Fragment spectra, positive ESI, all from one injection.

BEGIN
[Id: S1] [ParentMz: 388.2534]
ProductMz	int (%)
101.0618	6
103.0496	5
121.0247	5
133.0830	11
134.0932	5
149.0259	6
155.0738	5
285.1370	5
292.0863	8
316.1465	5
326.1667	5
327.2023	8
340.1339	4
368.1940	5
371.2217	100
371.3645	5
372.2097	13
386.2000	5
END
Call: Tentative composition C16H38NO9+. A better scan would help confirm this. It comes off at 6.7 min.

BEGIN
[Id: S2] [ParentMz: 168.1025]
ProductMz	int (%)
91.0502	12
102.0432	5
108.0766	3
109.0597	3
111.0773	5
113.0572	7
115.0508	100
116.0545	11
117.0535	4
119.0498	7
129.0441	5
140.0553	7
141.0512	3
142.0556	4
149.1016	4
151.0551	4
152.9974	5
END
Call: The ion is C9H14NO2+. Some main peaks are unassigned, so the spectrum may be mixed. It comes off at 6.8 min.

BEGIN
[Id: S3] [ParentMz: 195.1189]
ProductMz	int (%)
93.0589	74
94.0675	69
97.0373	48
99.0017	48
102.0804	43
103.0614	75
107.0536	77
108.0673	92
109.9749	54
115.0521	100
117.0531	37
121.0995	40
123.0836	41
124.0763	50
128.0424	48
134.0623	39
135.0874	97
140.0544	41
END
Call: No confident formula. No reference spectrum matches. It comes off at 6.9 min.

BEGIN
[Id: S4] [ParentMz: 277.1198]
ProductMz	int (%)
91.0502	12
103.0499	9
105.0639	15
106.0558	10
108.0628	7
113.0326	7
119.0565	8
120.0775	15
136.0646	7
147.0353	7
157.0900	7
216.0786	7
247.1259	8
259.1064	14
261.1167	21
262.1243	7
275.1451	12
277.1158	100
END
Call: Tentative composition C14H17N2O4+. It comes off at 6.9 min.

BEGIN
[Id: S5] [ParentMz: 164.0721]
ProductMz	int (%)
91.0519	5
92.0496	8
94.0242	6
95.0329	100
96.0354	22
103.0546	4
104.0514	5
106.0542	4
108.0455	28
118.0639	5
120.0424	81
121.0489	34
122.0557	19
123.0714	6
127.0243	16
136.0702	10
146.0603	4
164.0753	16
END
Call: Tentative composition C9H10NO2+. Some main peaks are unassigned, so the spectrum may be mixed. It comes off at 6.9 min.

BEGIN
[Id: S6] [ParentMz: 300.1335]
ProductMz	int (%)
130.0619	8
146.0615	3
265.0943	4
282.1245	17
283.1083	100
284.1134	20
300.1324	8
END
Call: The ion is C16H18N3O3+. A better scan would help confirm this. It comes off at 7.2 min.

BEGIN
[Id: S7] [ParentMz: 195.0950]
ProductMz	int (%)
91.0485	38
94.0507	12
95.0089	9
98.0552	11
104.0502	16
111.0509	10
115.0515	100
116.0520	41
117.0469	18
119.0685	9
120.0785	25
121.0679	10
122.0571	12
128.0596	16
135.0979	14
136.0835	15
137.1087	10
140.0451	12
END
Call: Mass differences fit C6H6 to 117.0469. No confident formula. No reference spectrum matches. It comes off at 7.2 min.

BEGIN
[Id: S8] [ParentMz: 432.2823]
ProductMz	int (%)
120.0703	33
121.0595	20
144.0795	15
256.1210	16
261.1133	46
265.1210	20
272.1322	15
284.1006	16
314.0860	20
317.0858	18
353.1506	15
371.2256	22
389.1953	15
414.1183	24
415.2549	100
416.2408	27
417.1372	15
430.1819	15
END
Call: Tentative composition C18H42NO10+. A better scan would help confirm this. Some main peaks are unassigned, so the spectrum may be mixed. It comes off at 7.2 min.

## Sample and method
Organism or sample type: Bacteria (unidentified marine isolate)
Instrument: micrOTOF-Q II
Preparation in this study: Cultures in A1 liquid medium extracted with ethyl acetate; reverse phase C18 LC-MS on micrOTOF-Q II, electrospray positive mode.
Extract: ethyl acetate
Setting: cnidarian-associated
Material: bacterial culture extract
Medium: A1 liquid medium
Insecticidal activity class: C
Method: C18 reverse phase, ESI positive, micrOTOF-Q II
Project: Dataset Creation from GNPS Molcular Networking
